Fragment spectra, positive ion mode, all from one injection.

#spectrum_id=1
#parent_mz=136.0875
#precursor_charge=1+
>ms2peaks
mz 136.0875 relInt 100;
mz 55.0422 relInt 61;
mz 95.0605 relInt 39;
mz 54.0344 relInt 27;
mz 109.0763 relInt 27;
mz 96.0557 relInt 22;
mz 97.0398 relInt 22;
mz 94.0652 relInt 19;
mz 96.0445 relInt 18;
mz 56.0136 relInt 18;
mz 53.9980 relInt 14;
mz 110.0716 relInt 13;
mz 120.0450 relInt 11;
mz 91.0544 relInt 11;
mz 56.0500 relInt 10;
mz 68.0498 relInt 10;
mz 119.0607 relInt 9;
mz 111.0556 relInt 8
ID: Best ion formula, uncertain: C7H10N3+. Estimated probability 0.90. Eluted at 6.2 min.
Fragment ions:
136.0875: C7H10N3+ precursor
119.0607: C7H7N2+
110.0716: C5H8N3+
109.0763: C6H9N2+
96.0557: C4H6N3+
95.0605: C5H7N2+
94.0652: C6H8N+
68.0498: C4H6N+
56.0500: C3H6N+
54.0344: C3H4N+

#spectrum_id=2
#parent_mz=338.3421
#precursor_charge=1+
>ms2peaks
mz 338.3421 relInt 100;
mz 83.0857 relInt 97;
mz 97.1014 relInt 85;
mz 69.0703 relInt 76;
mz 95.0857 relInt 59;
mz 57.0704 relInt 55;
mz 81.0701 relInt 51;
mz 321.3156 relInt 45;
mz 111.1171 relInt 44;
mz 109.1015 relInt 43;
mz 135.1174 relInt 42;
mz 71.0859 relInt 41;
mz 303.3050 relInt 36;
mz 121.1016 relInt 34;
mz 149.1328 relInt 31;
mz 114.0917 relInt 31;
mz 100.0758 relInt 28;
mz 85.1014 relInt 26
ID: C22H44NO+; most likely C22H43NO as [M+H]+. No structure assigned. Class: Fatty Acyls. Estimated probability 0.95. Eluted at 6.1 min.
Fragment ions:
338.3421: C22H44NO+ precursor
321.3156: C22H41O+
303.3050: C22H39+
149.1328: C11H17+
135.1174: C10H15+
121.1016: C9H13+
114.0917: C6H12NO+
111.1171: C8H15+
109.1015: C8H13+
100.0758: C5H10NO+
97.1014: C7H13+
95.0857: C7H11+
85.1014: C6H13+
83.0857: C6H11+
81.0701: C6H9+
71.0859: C5H11+
69.0703: C5H9+
57.0704: C4H9+

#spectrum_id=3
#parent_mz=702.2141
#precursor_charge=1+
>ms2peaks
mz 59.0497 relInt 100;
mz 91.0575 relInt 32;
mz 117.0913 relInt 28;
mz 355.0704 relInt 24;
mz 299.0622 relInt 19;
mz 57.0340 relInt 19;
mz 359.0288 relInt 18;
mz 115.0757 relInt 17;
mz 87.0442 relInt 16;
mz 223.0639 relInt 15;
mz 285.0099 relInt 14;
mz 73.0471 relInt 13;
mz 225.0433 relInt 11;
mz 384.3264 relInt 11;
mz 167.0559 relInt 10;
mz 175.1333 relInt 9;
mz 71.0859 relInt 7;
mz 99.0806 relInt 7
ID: Reads as siloxane background ion. Estimated probability 0.95. Eluted at 6.0 min.

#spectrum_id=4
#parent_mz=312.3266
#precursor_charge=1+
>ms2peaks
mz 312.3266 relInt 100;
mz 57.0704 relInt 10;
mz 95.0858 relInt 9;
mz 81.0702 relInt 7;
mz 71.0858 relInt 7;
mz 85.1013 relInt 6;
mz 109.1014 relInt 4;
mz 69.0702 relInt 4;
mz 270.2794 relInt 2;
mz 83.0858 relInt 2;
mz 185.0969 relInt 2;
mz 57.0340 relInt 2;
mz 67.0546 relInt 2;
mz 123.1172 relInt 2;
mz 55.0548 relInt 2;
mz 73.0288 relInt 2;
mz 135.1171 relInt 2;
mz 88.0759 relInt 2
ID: C20H42NO+; most likely C20H41NO as [M+H]+. No structure assigned. Estimated probability 0.83. Eluted at 6.2 min.
Fragment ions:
312.3266: C20H42NO+ precursor
270.2794: C17H36NO+
135.1171: C10H15+
123.1172: C9H15+
109.1014: C8H13+
95.0858: C7H11+
88.0759: C4H10NO+
85.1013: C6H13+
83.0858: C6H11+
81.0702: C6H9+
71.0858: C5H11+
69.0702: C5H9+
67.0546: C5H7+
57.0704: C4H9+
57.0340: C3H5O+
55.0548: C4H7+

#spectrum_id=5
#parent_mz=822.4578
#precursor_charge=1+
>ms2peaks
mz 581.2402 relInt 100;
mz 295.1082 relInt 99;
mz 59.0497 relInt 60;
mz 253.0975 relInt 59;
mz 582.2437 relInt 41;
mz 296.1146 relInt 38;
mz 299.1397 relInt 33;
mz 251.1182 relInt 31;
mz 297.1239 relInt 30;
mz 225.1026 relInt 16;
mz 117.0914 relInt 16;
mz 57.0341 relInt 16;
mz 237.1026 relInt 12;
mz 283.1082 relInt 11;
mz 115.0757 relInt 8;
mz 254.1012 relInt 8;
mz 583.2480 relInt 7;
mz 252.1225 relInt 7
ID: By mass alone: 117.0914 C6H13O2+, 115.0757 C6H11O2+, 59.0497 C3H7O+, 57.0341 C3H5O+. Formula: undetermined. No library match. Eluted at 6.3 min.

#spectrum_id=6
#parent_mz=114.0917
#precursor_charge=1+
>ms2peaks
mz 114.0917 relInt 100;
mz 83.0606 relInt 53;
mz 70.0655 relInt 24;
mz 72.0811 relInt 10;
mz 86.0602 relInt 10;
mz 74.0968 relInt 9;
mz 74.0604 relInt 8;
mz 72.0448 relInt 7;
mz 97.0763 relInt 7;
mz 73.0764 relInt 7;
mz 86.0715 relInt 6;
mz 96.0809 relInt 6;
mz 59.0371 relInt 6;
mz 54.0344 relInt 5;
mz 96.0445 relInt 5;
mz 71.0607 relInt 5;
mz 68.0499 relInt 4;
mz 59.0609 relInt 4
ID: C6H12NO+; most likely C6H11NO as [M+H]+. No structure assigned. Estimated probability 0.75. Eluted at 6.2 min.
Structure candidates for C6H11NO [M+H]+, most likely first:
0.48 Caprolactam, OC1=NCCCCC1
0.06 3-iminohexan-2-one, CCCC(=N)C(C)=O
0.46 other
Fragment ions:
114.0917: C6H12NO+ precursor
96.0809: C6H10N+
86.0602: C4H8NO+
74.0604: C3H8NO+
72.0811: C4H10N+
72.0448: C3H6NO+
70.0655: C4H8N+
68.0499: C4H6N+
54.0344: C3H4N+

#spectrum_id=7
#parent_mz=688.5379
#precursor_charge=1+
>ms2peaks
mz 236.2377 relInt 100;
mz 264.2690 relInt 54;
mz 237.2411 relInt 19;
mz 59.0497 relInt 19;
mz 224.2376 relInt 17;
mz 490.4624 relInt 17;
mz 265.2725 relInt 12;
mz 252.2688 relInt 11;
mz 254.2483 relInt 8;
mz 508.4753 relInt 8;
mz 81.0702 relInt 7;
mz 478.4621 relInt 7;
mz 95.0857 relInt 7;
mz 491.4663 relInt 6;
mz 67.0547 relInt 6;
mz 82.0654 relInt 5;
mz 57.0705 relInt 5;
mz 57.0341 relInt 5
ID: Likely the lipid HexCer 32:1;O3 (C38H73NO9, [M+H]+). Estimated probability 0.73. Eluted at 6.2 min.
Fragment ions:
508.4753: C32H62NO3+
490.4624: C32H60NO2+
478.4621: C31H60NO2+
264.2690: C18H34N+
254.2483: C16H32NO+
252.2688: C17H34N+
236.2377: C16H30N+
224.2376: C15H30N+
95.0857: C7H11+
82.0654: C5H8N+
81.0702: C6H9+
67.0547: C5H7+
59.0497: C3H7O+
57.0705: C4H9+
57.0341: C3H5O+

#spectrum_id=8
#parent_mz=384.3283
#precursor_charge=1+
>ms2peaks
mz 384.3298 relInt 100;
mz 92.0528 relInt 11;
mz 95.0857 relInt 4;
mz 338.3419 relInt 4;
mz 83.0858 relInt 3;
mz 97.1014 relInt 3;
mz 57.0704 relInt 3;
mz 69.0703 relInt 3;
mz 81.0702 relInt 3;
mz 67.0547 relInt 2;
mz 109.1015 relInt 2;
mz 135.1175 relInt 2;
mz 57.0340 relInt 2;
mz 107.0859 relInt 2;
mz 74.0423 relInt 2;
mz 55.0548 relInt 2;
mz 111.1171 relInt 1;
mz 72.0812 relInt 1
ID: By mass alone: 135.1175 C10H15+, 111.1171 C8H15+, 109.1015 C8H13+, 107.0859 C8H11+, 97.1014 C7H13+, 95.0857 C7H11+, 83.0858 C6H11+, 81.0702 C6H9+, 72.0812 C4H10N+, 69.0703 C5H9+, 67.0547 C5H7+, 57.0704 C4H9+, 57.0340 C3H5O+, 55.0548 C4H7+. Formula: undetermined. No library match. Eluted at 6.0 min.

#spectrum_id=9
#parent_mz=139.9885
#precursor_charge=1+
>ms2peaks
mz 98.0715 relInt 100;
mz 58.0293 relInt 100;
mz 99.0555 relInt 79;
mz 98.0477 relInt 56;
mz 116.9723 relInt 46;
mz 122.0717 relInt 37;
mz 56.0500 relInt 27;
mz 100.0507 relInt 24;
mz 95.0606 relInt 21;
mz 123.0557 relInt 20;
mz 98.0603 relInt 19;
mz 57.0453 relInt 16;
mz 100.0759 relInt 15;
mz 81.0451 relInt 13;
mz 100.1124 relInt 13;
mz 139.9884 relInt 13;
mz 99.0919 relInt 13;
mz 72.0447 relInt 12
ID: Formula: undetermined. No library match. Eluted at 6.3 min.

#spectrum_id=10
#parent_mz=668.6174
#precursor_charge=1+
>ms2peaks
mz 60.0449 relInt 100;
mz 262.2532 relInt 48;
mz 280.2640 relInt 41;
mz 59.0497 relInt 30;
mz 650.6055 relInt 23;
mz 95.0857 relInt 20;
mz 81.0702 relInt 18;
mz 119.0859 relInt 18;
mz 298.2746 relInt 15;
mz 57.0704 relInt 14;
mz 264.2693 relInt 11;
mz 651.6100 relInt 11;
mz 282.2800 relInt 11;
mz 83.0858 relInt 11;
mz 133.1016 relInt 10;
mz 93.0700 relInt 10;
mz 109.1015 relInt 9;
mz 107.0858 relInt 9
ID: C41H82NO5+; most likely C41H81NO5 as [M+H]+. No structure assigned. A better scan would help confirm this. Estimated probability 0.75. Eluted at 6.3 min.
Fragment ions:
298.2746: C18H36NO2+
282.2800: C18H36NO+
280.2640: C18H34NO+
264.2693: C18H34N+
262.2532: C18H32N+
133.1016: C10H13+
119.0859: C9H11+
109.1015: C8H13+
107.0858: C8H11+
95.0857: C7H11+
93.0700: C7H9+
83.0858: C6H11+
81.0702: C6H9+
60.0449: C2H6NO+
59.0497: C3H7O+
57.0704: C4H9+

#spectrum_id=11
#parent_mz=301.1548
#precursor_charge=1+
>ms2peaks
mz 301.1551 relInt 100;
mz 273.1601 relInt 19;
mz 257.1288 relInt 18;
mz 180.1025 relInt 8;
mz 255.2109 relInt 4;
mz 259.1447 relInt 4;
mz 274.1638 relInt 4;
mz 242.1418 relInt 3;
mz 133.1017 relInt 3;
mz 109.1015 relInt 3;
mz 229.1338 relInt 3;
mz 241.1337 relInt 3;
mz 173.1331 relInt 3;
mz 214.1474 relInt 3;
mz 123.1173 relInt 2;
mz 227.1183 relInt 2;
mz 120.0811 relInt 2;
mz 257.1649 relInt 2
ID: The ion is C17H21N2O3+. A better scan would help confirm this. Estimated probability 0.96. Eluted at 6.0 min.
Fragment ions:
301.1551: C17H21N2O3+ precursor
273.1601: C16H21N2O2+
259.1447: C15H19N2O2+
257.1649: C16H21N2O+
257.1288: C15H17N2O2+
242.1418: C15H18N2O+•
241.1337: C15H17N2O+
229.1338: C14H17N2O+
227.1183: C14H15N2O+
214.1474: C14H18N2+•
180.1025: C10H14NO2+
173.1331: C13H17+
133.1017: C10H13+
123.1173: C9H15+
120.0811: C8H10N+
109.1015: C8H13+

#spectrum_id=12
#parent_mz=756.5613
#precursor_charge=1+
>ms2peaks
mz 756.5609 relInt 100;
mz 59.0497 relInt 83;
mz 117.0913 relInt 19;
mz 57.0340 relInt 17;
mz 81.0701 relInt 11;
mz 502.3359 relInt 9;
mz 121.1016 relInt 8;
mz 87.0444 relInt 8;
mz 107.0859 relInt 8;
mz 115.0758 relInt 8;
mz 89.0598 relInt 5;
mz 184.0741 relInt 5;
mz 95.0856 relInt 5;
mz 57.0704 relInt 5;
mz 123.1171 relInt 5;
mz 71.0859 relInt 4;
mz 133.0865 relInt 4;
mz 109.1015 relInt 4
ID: Likely the lipid HexCer 34:0;O4 (C40H79NO10, [M+Na]+). Another ion of the same compound would help confirm this. Estimated probability 0.86. Eluted at 6.3 min.
Fragment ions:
756.5609: C40H79NNaO10+ precursor
502.3359: C24H49NNaO8+
123.1171: C9H15+
121.1016: C9H13+
117.0913: C6H13O2+
115.0758: C6H11O2+
109.1015: C8H13+
107.0859: C8H11+
95.0856: C7H11+
87.0444: C4H7O2+
81.0701: C6H9+
71.0859: C5H11+
59.0497: C3H7O+
57.0704: C4H9+
57.0340: C3H5O+

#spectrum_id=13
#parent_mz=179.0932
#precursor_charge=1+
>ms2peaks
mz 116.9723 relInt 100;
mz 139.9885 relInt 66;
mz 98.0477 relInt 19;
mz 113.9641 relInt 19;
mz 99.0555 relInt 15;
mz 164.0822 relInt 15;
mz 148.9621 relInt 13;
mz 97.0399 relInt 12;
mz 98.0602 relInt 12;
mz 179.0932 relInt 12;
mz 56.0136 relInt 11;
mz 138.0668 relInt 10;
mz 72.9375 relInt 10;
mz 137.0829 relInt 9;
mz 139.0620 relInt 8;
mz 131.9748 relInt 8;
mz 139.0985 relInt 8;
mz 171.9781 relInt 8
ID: Best ion formula, uncertain: C8H11N4O+. Another ion of the same compound would help confirm this. Some main peaks are unassigned, so the spectrum may be mixed. Eluted at 6.2 min.

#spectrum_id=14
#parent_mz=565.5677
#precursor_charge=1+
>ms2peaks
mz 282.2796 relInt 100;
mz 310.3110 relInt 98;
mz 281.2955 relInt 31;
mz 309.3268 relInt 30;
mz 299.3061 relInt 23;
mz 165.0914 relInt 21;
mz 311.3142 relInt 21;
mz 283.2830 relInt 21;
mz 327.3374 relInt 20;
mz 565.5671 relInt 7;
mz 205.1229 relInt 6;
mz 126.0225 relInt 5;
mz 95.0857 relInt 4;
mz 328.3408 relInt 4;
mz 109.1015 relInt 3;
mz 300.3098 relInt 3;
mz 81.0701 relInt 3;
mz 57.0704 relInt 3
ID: Likely N-[2-(hexadecanoylamino)ethyl]octadecanamide, CCCCCCCCCCCCCCCCCC(=O)NCCNC(=O)CCCCCCCCCCCCCCC or a close isomer (C36H72N2O2, [M+H]+). Estimated probability 0.72. Eluted at 6.1 min.
Structure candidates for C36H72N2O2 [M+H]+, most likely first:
0.72 N-[2-(hexadecanoylamino)ethyl]octadecanamide, CCCCCCCCCCCCCCCCCC(=O)NCCNC(=O)CCCCCCCCCCCCCCC
0.28 other
Fragment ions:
565.5671: C36H73N2O2+ precursor
327.3374: C20H43N2O+
310.3110: C20H40NO+
309.3268: C20H41N2+
299.3061: C18H39N2O+
282.2796: C18H36NO+
281.2955: C18H37N2+
165.0914: C10H13O2+
95.0857: C7H11+

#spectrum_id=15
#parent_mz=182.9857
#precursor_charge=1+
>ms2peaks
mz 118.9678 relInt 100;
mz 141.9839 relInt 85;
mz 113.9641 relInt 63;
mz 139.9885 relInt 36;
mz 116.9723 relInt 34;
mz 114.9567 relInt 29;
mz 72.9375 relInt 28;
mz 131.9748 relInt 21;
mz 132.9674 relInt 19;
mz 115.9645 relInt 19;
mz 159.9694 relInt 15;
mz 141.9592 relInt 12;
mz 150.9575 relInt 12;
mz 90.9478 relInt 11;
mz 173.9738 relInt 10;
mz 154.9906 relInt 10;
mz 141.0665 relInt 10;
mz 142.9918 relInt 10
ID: Reads as inorganic or metal-containing ion. Estimated probability 0.80. Eluted at 6.3 min.

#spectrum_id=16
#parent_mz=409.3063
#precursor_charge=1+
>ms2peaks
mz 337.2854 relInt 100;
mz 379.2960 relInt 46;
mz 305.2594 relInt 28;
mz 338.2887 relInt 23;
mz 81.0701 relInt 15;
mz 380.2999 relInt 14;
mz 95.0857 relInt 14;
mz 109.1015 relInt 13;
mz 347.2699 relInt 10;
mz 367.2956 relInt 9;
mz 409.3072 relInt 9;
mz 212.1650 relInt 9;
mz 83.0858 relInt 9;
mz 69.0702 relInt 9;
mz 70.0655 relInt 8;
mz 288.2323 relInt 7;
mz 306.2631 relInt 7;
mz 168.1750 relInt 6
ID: Best ion formula, uncertain: C23H41N2O4+. Estimated probability 0.78. Eluted at 6.1 min.
Fragment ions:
409.3072: C23H41N2O4+ precursor
379.2960: C22H39N2O3+
367.2956: C21H39N2O3+
347.2699: C21H35N2O2+
337.2854: C20H37N2O2+
305.2594: C19H33N2O+
288.2323: C19H30NO+
212.1650: C12H22NO2+
168.1750: C11H22N+
109.1015: C8H13+
95.0857: C7H11+
83.0858: C6H11+
81.0701: C6H9+
70.0655: C4H8N+
69.0702: C5H9+

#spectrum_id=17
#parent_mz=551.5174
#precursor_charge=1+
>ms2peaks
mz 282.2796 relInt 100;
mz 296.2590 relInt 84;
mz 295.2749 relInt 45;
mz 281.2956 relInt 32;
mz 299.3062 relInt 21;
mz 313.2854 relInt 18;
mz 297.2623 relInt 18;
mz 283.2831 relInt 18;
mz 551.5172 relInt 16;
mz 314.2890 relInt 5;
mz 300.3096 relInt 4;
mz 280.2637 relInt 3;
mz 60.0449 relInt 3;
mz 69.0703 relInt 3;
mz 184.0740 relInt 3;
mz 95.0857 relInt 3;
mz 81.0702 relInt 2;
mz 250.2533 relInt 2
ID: Best ion formula, uncertain: C34H67N2O3+. Estimated probability 0.59. Eluted at 6.3 min.
Fragment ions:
551.5172: C34H67N2O3+ precursor
313.2854: C18H37N2O2+
299.3062: C18H39N2O+
296.2590: C18H34NO2+
295.2749: C18H35N2O+
282.2796: C18H36NO+
281.2956: C18H37N2+

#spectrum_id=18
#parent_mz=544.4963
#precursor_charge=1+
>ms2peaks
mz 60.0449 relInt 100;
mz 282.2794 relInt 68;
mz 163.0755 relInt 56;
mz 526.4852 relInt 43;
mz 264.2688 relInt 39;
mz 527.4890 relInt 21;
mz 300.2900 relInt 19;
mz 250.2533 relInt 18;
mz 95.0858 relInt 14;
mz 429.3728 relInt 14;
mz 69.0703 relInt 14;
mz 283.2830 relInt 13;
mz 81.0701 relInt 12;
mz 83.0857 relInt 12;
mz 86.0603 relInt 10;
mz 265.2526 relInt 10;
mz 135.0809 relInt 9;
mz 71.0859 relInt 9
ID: A weak lead: Cer 32:0;O4, C32H65NO5, [M+H]+. Estimated probability 0.58. Eluted at 6.4 min.
Fragment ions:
526.4852: C32H64NO4+
300.2900: C18H38NO2+
282.2794: C18H36NO+
265.2526: C18H33O+
264.2688: C18H34N+
250.2533: C17H32N+
163.0755: C10H11O2+
135.0809: C9H11O+
95.0858: C7H11+
86.0603: C4H8NO+
83.0857: C6H11+
81.0701: C6H9+
71.0859: C5H11+
69.0703: C5H9+
60.0449: C2H6NO+

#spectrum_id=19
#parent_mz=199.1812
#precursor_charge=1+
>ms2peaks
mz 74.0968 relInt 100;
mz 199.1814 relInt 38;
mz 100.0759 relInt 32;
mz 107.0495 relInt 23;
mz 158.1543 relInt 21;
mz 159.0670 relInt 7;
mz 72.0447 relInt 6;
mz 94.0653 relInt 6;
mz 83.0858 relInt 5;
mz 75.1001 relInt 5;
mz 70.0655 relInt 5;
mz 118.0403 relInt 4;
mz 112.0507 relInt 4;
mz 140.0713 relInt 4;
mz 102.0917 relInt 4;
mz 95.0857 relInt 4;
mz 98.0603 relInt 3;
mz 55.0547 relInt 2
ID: C11H23N2O+; most likely C11H22N2O as [M+H]+. No structure assigned. Class: Organic carbonic acids and derivatives. Estimated probability 0.86. Eluted at 6.1 min.
Structure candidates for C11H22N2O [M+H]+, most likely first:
0.36 3-cyclohexyl-1,1-diethylurea, CCN(CC)C(=O)NC1CCCCC1
0.04 1,1-diethyl-3-(1-methylcyclopentyl)urea, CCN(CC)C(=O)NC1(C)CCCC1
0.60 other
Fragment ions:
199.1814: C11H23N2O+ precursor
158.1543: C9H20NO+
107.0495: C7H7O+
100.0759: C5H10NO+
94.0653: C6H8N+
83.0858: C6H11+
74.0968: C4H12N+
72.0447: C3H6NO+
70.0655: C4H8N+

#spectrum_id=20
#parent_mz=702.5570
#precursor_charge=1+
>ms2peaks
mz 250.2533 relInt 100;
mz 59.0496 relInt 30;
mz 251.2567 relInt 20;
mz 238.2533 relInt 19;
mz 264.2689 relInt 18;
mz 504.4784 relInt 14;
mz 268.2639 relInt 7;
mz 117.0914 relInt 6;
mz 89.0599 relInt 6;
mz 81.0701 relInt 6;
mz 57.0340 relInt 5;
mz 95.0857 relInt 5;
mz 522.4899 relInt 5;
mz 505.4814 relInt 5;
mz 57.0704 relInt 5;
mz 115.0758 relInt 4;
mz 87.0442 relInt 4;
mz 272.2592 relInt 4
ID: By mass alone: 117.0914 C6H13O2+, 95.0857 C7H11+, 89.0599 C4H9O2+, 81.0701 C6H9+, 59.0496 C3H7O+, 57.0340 C3H5O+. Formula: undetermined. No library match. Eluted at 6.3 min.

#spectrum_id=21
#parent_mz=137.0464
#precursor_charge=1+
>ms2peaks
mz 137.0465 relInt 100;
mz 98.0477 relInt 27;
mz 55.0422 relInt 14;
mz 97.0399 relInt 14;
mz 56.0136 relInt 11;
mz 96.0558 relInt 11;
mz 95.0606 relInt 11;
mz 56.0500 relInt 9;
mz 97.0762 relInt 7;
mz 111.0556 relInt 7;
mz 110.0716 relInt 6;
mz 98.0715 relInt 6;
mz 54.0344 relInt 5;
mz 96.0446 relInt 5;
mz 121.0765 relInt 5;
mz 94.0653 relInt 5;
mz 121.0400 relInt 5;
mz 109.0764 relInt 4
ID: C5H5N4O+; most likely C5H4N4O as [M+H]+. No structure assigned. Eluted at 6.2 min.

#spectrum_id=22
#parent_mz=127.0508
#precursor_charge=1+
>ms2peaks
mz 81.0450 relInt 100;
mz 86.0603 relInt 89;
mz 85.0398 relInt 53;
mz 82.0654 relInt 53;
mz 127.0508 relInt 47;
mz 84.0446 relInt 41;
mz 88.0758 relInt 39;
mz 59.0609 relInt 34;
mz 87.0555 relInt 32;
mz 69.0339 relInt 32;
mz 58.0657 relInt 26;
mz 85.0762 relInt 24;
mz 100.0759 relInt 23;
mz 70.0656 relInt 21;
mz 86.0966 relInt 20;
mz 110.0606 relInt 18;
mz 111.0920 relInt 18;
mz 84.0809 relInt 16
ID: C5H7N2O2+; most likely C5H6N2O2 as [M+H]+. No structure assigned. Eluted at 6.4 min.

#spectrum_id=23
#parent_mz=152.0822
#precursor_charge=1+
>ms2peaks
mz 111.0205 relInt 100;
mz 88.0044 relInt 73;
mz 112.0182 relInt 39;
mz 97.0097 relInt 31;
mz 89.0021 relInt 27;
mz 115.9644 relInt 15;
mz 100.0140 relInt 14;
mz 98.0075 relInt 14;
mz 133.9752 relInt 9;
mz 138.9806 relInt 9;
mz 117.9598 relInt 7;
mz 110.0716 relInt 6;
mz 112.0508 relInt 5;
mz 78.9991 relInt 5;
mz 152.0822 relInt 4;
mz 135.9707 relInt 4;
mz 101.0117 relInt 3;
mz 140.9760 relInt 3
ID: Best ion formula, uncertain: C7H10N3O+. This spectrum alone may not be enough to confirm it. Some main peaks are unassigned, so the spectrum may be mixed. Eluted at 6.3 min.

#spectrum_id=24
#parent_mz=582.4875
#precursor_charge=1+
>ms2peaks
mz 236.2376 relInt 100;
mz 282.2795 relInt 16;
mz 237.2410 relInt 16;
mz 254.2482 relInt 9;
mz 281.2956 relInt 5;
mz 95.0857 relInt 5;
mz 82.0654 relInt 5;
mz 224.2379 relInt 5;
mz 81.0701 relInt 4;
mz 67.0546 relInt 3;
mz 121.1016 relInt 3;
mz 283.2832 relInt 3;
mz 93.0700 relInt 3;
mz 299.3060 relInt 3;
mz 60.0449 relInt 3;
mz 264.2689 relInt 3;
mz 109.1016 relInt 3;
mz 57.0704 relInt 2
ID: Best ion formula, uncertain: C36H65NNaO3+. Another ion of the same compound would help confirm this. Estimated probability 0.72. Eluted at 6.2 min.
Fragment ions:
282.2795: C18H36NO+
254.2482: C16H32NO+
236.2376: C16H30N+
224.2379: C15H30N+
95.0857: C7H11+
82.0654: C5H8N+

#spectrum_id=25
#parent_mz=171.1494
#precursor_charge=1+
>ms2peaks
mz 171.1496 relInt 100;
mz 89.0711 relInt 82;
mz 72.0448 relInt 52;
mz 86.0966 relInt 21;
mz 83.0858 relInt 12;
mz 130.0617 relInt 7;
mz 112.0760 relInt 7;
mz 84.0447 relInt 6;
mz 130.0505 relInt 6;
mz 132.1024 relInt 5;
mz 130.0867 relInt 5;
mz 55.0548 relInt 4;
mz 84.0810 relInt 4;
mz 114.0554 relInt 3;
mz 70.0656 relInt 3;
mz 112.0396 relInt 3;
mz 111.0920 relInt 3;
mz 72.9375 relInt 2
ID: C9H19N2O+; most likely C9H18N2O as [M+H]+. No structure assigned. Estimated probability 0.90. Eluted at 6.2 min.
Structure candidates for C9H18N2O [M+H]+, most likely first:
0.45 3-Cyclohexyl-1,1-dimethylurea, CN(C)C(=O)NC1CCCCC1
0.55 other
Fragment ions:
171.1496: C9H19N2O+ precursor
112.0760: C6H10NO+
89.0711: C3H9N2O+
86.0966: C5H12N+
84.0810: C5H10N+
84.0447: C4H6NO+
83.0858: C6H11+
72.0448: C3H6NO+
55.0548: C4H7+

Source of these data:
Species: Mus musculus
Acquired on: Q-Exactive
Genotype: Apoe knockout
Material: feces
Data set: ApoEKO IHC mousegut
Repository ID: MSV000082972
